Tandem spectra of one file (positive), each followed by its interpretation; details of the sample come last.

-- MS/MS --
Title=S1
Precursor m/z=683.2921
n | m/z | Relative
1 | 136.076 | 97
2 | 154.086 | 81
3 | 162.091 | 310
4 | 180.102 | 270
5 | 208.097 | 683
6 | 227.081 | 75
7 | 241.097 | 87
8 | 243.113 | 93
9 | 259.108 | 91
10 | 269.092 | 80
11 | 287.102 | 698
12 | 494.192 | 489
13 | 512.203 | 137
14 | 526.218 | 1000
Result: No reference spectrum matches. Candidate ion formulas, none certain: C34H43N4O11+ (97% of fragment height). By mass alone: 154.086 C8H12NO2+, 136.076 C8H10NO+. CE 27.5.

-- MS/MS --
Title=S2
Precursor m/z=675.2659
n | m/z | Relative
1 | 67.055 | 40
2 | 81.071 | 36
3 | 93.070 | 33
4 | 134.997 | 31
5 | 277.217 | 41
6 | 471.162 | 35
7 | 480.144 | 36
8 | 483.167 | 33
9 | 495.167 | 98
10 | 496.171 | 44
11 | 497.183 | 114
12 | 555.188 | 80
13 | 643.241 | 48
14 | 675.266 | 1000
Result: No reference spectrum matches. No formula scored well. Losses from the precursor: CH4O to 643.241. By mass alone: 93.070 C7H9+. CE 27.5.

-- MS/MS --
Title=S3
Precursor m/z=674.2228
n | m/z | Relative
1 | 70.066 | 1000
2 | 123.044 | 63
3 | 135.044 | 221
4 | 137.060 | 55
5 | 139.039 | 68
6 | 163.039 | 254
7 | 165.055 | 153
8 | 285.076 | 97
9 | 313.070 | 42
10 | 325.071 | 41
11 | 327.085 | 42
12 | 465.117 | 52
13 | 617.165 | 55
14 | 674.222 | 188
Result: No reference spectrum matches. No formula scored well. By mass alone: 139.039 C7H7O3+, 137.060 C8H9O2+, 123.044 C7H7O2+. CE 27.5.

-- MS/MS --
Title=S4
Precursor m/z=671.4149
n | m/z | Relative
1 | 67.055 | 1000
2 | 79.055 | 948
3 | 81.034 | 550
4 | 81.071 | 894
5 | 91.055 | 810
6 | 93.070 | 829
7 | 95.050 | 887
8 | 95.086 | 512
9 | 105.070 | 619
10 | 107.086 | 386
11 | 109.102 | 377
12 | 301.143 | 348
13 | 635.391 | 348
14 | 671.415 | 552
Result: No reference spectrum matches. No formula scored well. By mass alone: 109.102 C8H13+, 107.086 C8H11+, 105.070 C8H9+, 95.086 C7H11+, 95.050 C6H7O+, 93.070 C7H9+. CE 27.5.

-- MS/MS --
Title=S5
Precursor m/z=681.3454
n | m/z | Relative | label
1 | 61.029 | 30 | C2H5O2+
2 | 67.055 | 44 | C5H7+
3 | 73.029 | 27 | C3H5O2+
4 | 79.055 | 28 | C6H7+
5 | 81.034 | 31 | C5H5O+
6 | 81.071 | 56 | C6H9+
7 | 85.029 | 47 | C4H5O2+
8 | 91.040 | 28 | C3H7O3+
9 | 91.055 | 27 | C7H7+
10 | 93.070 | 40 | C7H9+
11 | 97.029 | 31 | C5H5O2+
12 | 453.210 | 103 | C21H34NaO9+
13 | 469.204 | 52 | C21H34NaO10+
14 | 681.345 | 1000 | precursor
Result: Ion C33H54NaO13+, likely [M+Na]+ of C33H54O13; structure open. Estimated probability 0.79. CE 27.5.

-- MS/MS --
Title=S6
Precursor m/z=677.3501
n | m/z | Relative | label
1 | 61.029 | 44 | C2H5O2+
2 | 67.055 | 85 | C5H7+
3 | 79.055 | 73 | C6H7+
4 | 81.071 | 107 | C6H9+
5 | 85.029 | 44 | C4H5O2+
6 | 91.055 | 40 | C7H7+
7 | 93.070 | 80 | C7H9+
8 | 95.086 | 53 | C7H11+
9 | 97.029 | 45 | C5H5O2+
10 | 107.086 | 43 | C8H11+
11 | 261.222 | 41 | C18H29O+
12 | 453.209 | 79 | C21H34NaO9+
13 | 465.210 | 86 | C22H34NaO9+
14 | 677.350 | 1000 | precursor
Result: Tentative composition C34H54NaO12+. Estimated probability 0.63. CE 27.5.

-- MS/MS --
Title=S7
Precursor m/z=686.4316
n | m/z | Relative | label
1 | 57.071 | 344 | C4H9+
2 | 61.029 | 93 | C2H5O2+
3 | 67.055 | 165 | C5H7+
4 | 71.086 | 264 | C5H11+
5 | 81.071 | 171 | C6H9+
6 | 85.029 | 184 | C4H5O2+
7 | 85.102 | 140 | C6H13+
8 | 91.040 | 157 | C3H7O3+
9 | 95.086 | 287 | C7H11+
10 | 109.102 | 110 | C8H13+
11 | 163.060 | 123 | C6H11O5+
12 | 253.253 | 253 | C17H33O+
13 | 327.289 | 1000 | C20H39O3+
14 | 345.300 | 284 | C20H41O4+
Result: Tentative composition C32H64NO14+. CE 27.5.

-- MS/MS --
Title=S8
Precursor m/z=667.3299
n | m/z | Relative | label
1 | 61.029 | 47 | C2H5O2+
2 | 67.055 | 58 | C5H7+
3 | 69.034 | 38 | C4H5O+
4 | 79.055 | 54 | C6H7+
5 | 81.034 | 51 | C5H5O+
6 | 81.071 | 58 | C6H9+
7 | 85.029 | 55 | C4H5O2+
8 | 91.055 | 53 | C7H7+
9 | 93.071 | 48 | C7H9+
10 | 97.029 | 40 | C5H5O2+
11 | 105.070 | 40 | C8H9+
12 | 439.193 | 49 | C20H32NaO9+
13 | 469.203 | 85 | 
14 | 667.329 | 1000 | precursor
Result: Tentative composition C32H52NaO13+. Estimated probability 0.59. CE 27.5.

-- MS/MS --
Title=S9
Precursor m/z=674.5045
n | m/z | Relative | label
1 | 55.055 | 45 | C4H7+
2 | 57.071 | 358 | C4H9+
3 | 71.086 | 245 | C5H11+
4 | 73.066 | 120 | C4H9O+
5 | 85.102 | 227 | C6H13+
6 | 87.045 | 114 | C4H7O2+
7 | 89.060 | 1000 | C4H9O2+
8 | 99.117 | 41 | C7H15+
9 | 117.091 | 60 | C6H13O2+
10 | 133.086 | 657 | C6H13O3+
11 | 155.179 | 97 | C11H23+
12 | 177.112 | 194 | C8H17O4+
13 | 221.139 | 46 | C10H21O5+
14 | 243.232 | 55 | C15H31O2+
Result: [M+NH4]+ of C33H68O12; a weak lead is CCCCCCCCCCCOCCOCCOCCOCCOCCOCCOCCOCCOCCOCCOCCO or something close to it. Likely class: Organooxygen compounds. Estimated probability 0.65. CE 27.5.
Possible structures for C33H68O12 [M+NH4]+ (probability): 65% CCCCCCCCCCCOCCOCCOCCOCCOCCOCCOCCOCCOCCOCCOCCO; 35% none of these

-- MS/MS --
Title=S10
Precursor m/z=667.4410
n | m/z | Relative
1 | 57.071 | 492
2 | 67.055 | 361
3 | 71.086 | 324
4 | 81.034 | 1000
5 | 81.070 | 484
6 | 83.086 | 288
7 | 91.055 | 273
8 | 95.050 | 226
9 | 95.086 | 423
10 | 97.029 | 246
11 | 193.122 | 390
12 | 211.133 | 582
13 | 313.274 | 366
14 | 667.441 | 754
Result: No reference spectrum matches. No formula scored well. By mass alone: 97.029 C5H5O2+, 95.086 C7H11+, 95.050 C6H7O+, 91.055 C7H7+. Commonly read as 91.055 (benzyl or tropylium), though other structures fit. CE 27.5.

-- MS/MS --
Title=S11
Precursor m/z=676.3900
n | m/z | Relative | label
1 | 67.055 | 356 | C5H7+
2 | 79.055 | 162 | C6H7+
3 | 81.071 | 608 | C6H9+
4 | 91.055 | 174 | C7H7+
5 | 93.070 | 287 | C7H9+
6 | 105.070 | 181 | C8H9+
7 | 107.086 | 213 | C8H11+
8 | 123.117 | 175 | C9H15+
9 | 147.117 | 343 | C11H15+
10 | 149.133 | 178 | C11H17+
11 | 267.159 | 477 | C15H23O4+
12 | 269.175 | 576 | C15H25O4+
13 | 285.170 | 266 | C15H25O5+
14 | 479.300 | 1000 | C27H43O7+
Result: Ion C33H58NO13+, likely [M+NH4]+ of C33H54O13; structure open. Estimated probability 0.80. CE 27.5.

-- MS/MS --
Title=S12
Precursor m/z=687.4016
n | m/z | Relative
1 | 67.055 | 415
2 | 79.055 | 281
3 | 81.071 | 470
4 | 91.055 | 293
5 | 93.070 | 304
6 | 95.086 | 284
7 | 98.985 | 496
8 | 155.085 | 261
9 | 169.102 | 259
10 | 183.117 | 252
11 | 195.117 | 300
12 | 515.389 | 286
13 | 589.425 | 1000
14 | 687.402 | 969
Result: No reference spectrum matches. No formula scored well. Losses from the precursor: H3PO4 to 589.425. By mass alone: 169.102 C13H13+, 93.070 C7H9+, 91.055 C7H7+. Commonly read as 91.055 (benzyl or tropylium), though other structures fit. CE 27.5.

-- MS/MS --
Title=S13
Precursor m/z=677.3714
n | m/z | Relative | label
1 | 67.055 | 14 | C5H7+
2 | 70.066 | 13 | 
3 | 79.055 | 26 | C6H7+
4 | 81.071 | 23 | C6H9+
5 | 91.055 | 14 | C7H7+
6 | 119.086 | 12 | C9H11+
7 | 149.024 | 14 | C8H5O3+
8 | 193.050 | 22 | C10H9O4+
9 | 203.053 | 14 | C6H12NaO6+
10 | 256.264 | 27 | 
11 | 365.105 | 22 | C12H22NaO11+
12 | 515.318 | 167 | C25H48NaO9+
13 | 515.387 | 13 | 
14 | 677.372 | 1000 | precursor
Result: Tentative composition C31H58NaO14+. CE 27.5.

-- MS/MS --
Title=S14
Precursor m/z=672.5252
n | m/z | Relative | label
1 | 57.071 | 311 | C4H9+
2 | 71.086 | 351 | C5H11+
3 | 73.066 | 123 | C4H9O+
4 | 83.086 | 47 | C6H11+
5 | 85.102 | 193 | C6H13+
6 | 87.045 | 60 | C4H7O2+
7 | 89.060 | 1000 | C4H9O2+
8 | 107.071 | 66 | C4H11O3+
9 | 117.092 | 54 | C6H13O2+
10 | 133.086 | 539 | C6H13O3+
11 | 177.112 | 228 | C8H17O4+
12 | 221.139 | 45 | C10H21O5+
13 | 285.278 | 45 | 
14 | 655.501 | 52 | C34H71O11+ loss of NH3
Result: [M+NH4]+ of C34H70O11; a weak lead is CCCCCCCCCCCCCCOCCOCCOCCOCCOCCOCCOCCOCCOCCOCCO or something close to it. Estimated probability 0.59. CE 27.5.
Possible structures for C34H70O11 [M+NH4]+ (probability): 59% CCCCCCCCCCCCCCOCCOCCOCCOCCOCCOCCOCCOCCOCCOCCO; 41% none of these

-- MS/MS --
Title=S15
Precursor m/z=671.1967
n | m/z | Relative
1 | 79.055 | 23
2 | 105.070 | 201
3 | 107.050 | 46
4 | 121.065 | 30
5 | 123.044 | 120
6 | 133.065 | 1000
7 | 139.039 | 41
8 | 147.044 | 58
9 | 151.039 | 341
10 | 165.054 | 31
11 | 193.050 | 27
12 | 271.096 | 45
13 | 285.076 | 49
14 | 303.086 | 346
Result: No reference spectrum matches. Candidate ion formulas, none certain: C33H35O15+ (92% of fragment height). If right, neutral C33H34O15, [M+H]+. Under C33H35O15+: fragments: 303.086 C16H15O6+, 285.076 C16H13O5+, 271.096 C16H15O4+, 151.039 C8H7O3+, 147.044 C9H7O2+, 139.039 C7H7O3+, 133.065 C9H9O+, 123.044 C7H7O2+, 107.050 C7H7O+, 105.070 C8H9+. CE 27.5.

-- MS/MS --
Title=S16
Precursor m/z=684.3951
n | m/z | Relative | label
1 | 67.055 | 314 | C5H7+
2 | 79.055 | 489 | C6H7+
3 | 81.070 | 255 | C6H9+
4 | 83.050 | 131 | C5H7O+
5 | 91.055 | 393 | C7H7+
6 | 93.070 | 496 | C7H9+
7 | 95.086 | 185 | C7H11+
8 | 105.070 | 238 | C8H9+
9 | 119.086 | 183 | C9H11+
10 | 147.117 | 202 | C11H15+
11 | 171.117 | 168 | C13H15+
12 | 207.138 | 207 | C13H19O2+
13 | 281.175 | 430 | C16H25O4+
14 | 487.306 | 1000 | C29H43O6+
Result: Ion C35H58NO12+, likely [M+NH4]+ of C35H54O12; structure open. Estimated probability 0.76. CE 27.5.

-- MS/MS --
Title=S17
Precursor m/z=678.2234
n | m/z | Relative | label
1 | 69.034 | 393 | C4H5O+
2 | 81.034 | 417 | C5H5O+
3 | 85.029 | 989 | C4H5O2+
4 | 87.008 | 390 | C3H3O3+
5 | 97.029 | 468 | C5H5O2+
6 | 99.045 | 194 | C5H7O2+
7 | 105.019 | 442 | C3H5O4+
8 | 109.029 | 619 | C6H5O2+
9 | 127.039 | 1000 | C6H7O3+
10 | 145.049 | 312 | C6H9O4+
11 | 159.029 | 252 | C6H7O5+
12 | 213.040 | 148 | C9H9O6+
13 | 231.050 | 275 | C9H11O7+
14 | 273.061 | 200 | C11H13O8+
Result: Ion C28H40NO18+, likely [M+NH4]+ of C28H36O18; structure open. Estimated probability 0.76. CE 27.5.

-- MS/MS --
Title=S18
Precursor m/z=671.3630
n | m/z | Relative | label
1 | 55.055 | 494 | C4H7+
2 | 67.055 | 586 | C5H7+
3 | 79.055 | 455 | C6H7+
4 | 81.034 | 688 | C5H5O+
5 | 81.071 | 482 | C6H9+
6 | 91.055 | 392 | C7H7+
7 | 93.070 | 374 | C7H9+
8 | 95.050 | 395 | C6H7O+
9 | 97.102 | 338 | C7H13+
10 | 107.050 | 317 | C7H7O+
11 | 267.159 | 397 | C15H23O4+
12 | 385.237 | 460 | C24H33O4+
13 | 459.274 | 1000 | C27H39O6+
14 | 477.284 | 764 | C27H41O7+
Result: Ion C34H55O13+, likely [M+H]+ of C34H54O13; structure open. Estimated probability 0.76. CE 27.5.

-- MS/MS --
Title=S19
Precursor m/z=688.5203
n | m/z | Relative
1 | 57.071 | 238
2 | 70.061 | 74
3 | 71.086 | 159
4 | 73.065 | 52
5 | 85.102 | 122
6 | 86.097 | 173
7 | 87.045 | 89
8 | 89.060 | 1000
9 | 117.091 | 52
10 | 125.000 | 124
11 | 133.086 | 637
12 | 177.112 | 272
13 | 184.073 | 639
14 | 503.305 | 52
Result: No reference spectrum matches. No formula scored well. By mass alone: 133.086 C6H13O3+, 117.091 C6H13O2+, 87.045 C4H7O2+. Commonly read as 133.086 (polyethylene glycol unit), though other structures fit. CE 27.5.

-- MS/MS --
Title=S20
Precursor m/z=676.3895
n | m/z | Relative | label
1 | 67.055 | 553 | C5H7+
2 | 79.055 | 413 | C6H7+
3 | 81.034 | 569 | C5H5O+
4 | 81.071 | 683 | C6H9+
5 | 83.086 | 285 | C6H11+
6 | 91.055 | 384 | C7H7+
7 | 93.070 | 505 | C7H9+
8 | 193.122 | 371 | C12H17O2+
9 | 211.133 | 591 | C12H19O3+
10 | 267.159 | 371 | C15H23O4+
11 | 269.175 | 827 | C15H25O4+
12 | 285.169 | 432 | C15H25O5+
13 | 461.290 | 712 | 
14 | 479.300 | 1000 | C27H43O7+
Result: Ion C33H58NO13+, likely [M+NH4]+ of C33H54O13; structure open. Estimated probability 0.83. CE 27.5.

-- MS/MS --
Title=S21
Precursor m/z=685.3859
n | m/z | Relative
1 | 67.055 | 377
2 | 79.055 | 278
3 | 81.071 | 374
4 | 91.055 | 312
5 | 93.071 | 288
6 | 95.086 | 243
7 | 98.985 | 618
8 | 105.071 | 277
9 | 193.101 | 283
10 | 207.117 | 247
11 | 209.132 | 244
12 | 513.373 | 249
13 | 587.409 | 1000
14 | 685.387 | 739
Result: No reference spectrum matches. No formula scored well. Losses from the precursor: H3PO4 to 587.409. By mass alone: 91.055 C7H7+. Commonly read as 91.055 (benzyl or tropylium), though other structures fit. CE 27.5.

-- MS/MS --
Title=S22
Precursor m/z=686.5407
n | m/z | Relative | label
1 | 55.055 | 40 | C4H7+
2 | 57.071 | 296 | C4H9+
3 | 71.086 | 328 | C5H11+
4 | 73.065 | 71 | C4H9O+
5 | 83.086 | 69 | C6H11+
6 | 85.102 | 149 | C6H13+
7 | 87.045 | 66 | C4H7O2+
8 | 89.060 | 1000 | C4H9O2+
9 | 97.102 | 47 | C7H13+
10 | 107.070 | 42 | C4H11O3+
11 | 117.091 | 70 | C6H13O2+
12 | 131.070 | 41 | C6H11O3+
13 | 133.086 | 624 | C6H13O3+
14 | 177.112 | 264 | C8H17O4+
Result: [M+NH4]+ of C35H72O11; a weak lead is CCCCCCCCCCCCCCCOCCOCCOCCOCCOCCOCCOCCOCCOCCOCCO or something close to it. Likely class: Organooxygen compounds. Estimated probability 0.52. CE 27.5.
Possible structures for C35H72O11 [M+NH4]+ (probability): 40% CCCCCCCCCCCCCCCOCCOCCOCCOCCOCCOCCOCCOCCOCCOCCO; 60% none of these

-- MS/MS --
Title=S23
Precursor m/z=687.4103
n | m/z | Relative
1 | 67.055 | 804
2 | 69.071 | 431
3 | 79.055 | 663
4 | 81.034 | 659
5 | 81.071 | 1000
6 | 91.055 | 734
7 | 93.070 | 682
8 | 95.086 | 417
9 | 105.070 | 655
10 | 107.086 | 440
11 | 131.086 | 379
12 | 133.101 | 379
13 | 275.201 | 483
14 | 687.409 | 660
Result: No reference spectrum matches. No formula scored well. By mass alone: 133.101 C10H13+, 131.086 C10H11+, 107.086 C8H11+, 105.070 C8H9+, 95.086 C7H11+, 93.070 C7H9+. CE 27.5.

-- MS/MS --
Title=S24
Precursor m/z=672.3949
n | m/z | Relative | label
1 | 55.055 | 83 | C4H7+
2 | 67.055 | 293 | C5H7+
3 | 79.055 | 326 | C6H7+
4 | 81.071 | 314 | C6H9+
5 | 91.055 | 213 | C7H7+
6 | 93.070 | 366 | C7H9+
7 | 95.086 | 108 | C7H11+
8 | 105.070 | 153 | C8H9+
9 | 107.086 | 134 | C8H11+
10 | 147.117 | 108 | C11H15+
11 | 207.138 | 105 | C13H19O2+
12 | 269.175 | 286 | C15H25O4+
13 | 281.175 | 235 | C16H25O4+
14 | 475.305 | 1000 | C28H43O6+
Result: Ion C34H58NO12+, likely [M+NH4]+ of C34H54O12; structure open. Estimated probability 0.87. CE 27.5.

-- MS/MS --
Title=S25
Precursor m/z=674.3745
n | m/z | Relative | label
1 | 67.055 | 222 | C5H7+
2 | 79.055 | 195 | C6H7+
3 | 81.034 | 349 | C5H5O+
4 | 81.071 | 260 | C6H9+
5 | 83.086 | 169 | C6H11+
6 | 91.055 | 192 | C7H7+
7 | 93.071 | 222 | C7H9+
8 | 95.050 | 172 | C6H7O+
9 | 105.070 | 124 | C8H9+
10 | 193.122 | 138 | C12H17O2+
11 | 267.159 | 376 | C15H23O4+
12 | 283.154 | 186 | C15H23O5+
13 | 459.274 | 280 | 
14 | 477.285 | 1000 | C27H41O7+
Result: Ion C33H56NO13+, likely [M+NH4]+ of C33H52O13; structure open. Estimated probability 0.89. CE 27.5.

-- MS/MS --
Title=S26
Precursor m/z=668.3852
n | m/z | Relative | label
1 | 67.055 | 687 | C5H7+
2 | 79.055 | 131 | C6H7+
3 | 81.034 | 428 | C5H5O+
4 | 81.071 | 169 | C6H9+
5 | 83.086 | 148 | C6H11+
6 | 91.055 | 140 | C7H7+
7 | 95.050 | 169 | C6H7O+
8 | 109.102 | 636 | C8H13+
9 | 119.086 | 133 | C9H11+
10 | 173.117 | 187 | C9H17O3+
11 | 193.122 | 164 | C12H17O2+
12 | 229.144 | 831 | C12H21O4+
13 | 267.159 | 760 | C15H23O4+
14 | 421.259 | 1000 | 
Result: Ion C31H58NO14+, likely [M+NH4]+ of C31H54O14; structure open. Estimated probability 0.76. CE 27.5.

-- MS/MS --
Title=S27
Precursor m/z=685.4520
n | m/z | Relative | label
1 | 55.055 | 341 | C4H7+
2 | 57.071 | 419 | C4H9+
3 | 67.055 | 366 | C5H7+
4 | 71.086 | 221 | C5H11+
5 | 81.034 | 700 | C5H5O+
6 | 81.070 | 393 | C6H9+
7 | 83.050 | 1000 | C5H7O+
8 | 83.086 | 232 | C6H11+
9 | 95.086 | 322 | C7H11+
10 | 129.055 | 382 | C6H9O3+
11 | 193.123 | 258 | C12H17O2+
12 | 211.133 | 408 | C12H19O3+
13 | 313.274 | 513 | C19H37O3+
14 | 523.397 | 548 | 
Result: Tentative composition C37H65O11+. Estimated probability 0.63. CE 27.5.

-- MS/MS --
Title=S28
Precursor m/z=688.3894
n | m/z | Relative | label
1 | 67.055 | 443 | C5H7+
2 | 79.055 | 640 | C6H7+
3 | 81.034 | 562 | C5H5O+
4 | 81.071 | 455 | C6H9+
5 | 91.055 | 621 | C7H7+
6 | 93.070 | 543 | C7H9+
7 | 105.070 | 422 | C8H9+
8 | 147.117 | 394 | C11H15+
9 | 211.133 | 374 | C12H19O3+
10 | 267.159 | 370 | C15H23O4+
11 | 281.174 | 604 | C16H25O4+
12 | 285.169 | 395 | C15H25O5+
13 | 473.289 | 1000 | 
14 | 491.300 | 775 | C28H43O7+
Result: Ion C34H58NO13+, likely [M+NH4]+ of C34H54O13; structure open. Estimated probability 0.88. CE 27.5.

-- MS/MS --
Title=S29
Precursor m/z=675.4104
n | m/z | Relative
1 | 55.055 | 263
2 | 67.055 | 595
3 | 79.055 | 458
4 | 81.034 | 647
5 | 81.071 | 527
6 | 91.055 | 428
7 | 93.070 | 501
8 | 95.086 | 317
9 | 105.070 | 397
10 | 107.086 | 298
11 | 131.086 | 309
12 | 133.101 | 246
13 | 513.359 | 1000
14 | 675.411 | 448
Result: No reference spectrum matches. No formula scored well. Losses from the precursor: C6H10O5 to 513.359. By mass alone: 133.101 C10H13+, 131.086 C10H11+, 107.086 C8H11+, 95.086 C7H11+. CE 27.5.

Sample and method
Species named by the depositors: Indigofera bungeana
MS platform: Q Exactive
Study: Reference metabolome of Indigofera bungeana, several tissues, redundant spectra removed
